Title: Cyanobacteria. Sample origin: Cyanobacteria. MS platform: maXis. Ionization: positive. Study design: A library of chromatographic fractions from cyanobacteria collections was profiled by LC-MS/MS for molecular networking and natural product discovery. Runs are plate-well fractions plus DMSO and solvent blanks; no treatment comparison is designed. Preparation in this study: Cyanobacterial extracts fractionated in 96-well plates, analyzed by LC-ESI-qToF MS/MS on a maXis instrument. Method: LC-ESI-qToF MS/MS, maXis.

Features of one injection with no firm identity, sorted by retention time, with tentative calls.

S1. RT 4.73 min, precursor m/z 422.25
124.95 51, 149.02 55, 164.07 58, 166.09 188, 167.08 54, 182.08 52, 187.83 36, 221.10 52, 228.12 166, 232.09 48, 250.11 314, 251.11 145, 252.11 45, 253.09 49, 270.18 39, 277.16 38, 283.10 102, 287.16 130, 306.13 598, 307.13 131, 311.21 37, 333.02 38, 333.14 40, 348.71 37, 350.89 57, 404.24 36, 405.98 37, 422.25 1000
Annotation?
Tentative composition C21H37NNaO6+. This scan alone may not settle the call.

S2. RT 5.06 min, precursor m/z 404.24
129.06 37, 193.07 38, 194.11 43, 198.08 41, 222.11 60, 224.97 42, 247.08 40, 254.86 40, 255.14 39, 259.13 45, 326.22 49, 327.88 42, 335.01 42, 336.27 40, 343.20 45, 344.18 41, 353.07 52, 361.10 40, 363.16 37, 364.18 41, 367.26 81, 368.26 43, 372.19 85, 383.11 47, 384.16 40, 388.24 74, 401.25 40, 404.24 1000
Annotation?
Tentative composition C21H35NNaO5+. Another ion of the same compound would help confirm this.

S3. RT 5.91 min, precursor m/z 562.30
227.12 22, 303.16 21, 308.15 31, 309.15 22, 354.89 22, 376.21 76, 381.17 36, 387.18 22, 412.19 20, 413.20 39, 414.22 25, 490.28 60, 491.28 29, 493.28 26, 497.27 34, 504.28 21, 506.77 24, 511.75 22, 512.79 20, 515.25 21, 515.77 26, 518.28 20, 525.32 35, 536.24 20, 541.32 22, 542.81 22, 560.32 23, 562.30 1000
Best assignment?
Tentative composition C28H45NNaO9+.

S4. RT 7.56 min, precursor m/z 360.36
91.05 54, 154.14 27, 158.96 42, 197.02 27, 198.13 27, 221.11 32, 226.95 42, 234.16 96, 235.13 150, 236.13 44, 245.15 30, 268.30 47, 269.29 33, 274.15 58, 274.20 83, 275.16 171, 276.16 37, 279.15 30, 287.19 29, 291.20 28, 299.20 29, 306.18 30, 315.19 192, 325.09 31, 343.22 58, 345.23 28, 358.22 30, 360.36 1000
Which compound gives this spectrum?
Tentative composition C25H46N+. This scan alone may not settle the call.

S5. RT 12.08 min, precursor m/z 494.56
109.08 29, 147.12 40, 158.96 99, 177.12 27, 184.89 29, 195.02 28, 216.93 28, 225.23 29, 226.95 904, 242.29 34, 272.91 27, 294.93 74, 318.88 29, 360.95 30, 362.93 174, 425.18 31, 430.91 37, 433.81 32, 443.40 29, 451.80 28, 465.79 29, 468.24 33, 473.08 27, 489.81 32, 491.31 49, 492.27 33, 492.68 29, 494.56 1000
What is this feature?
Tentative composition C34H72N+. May be an in-source fragment.
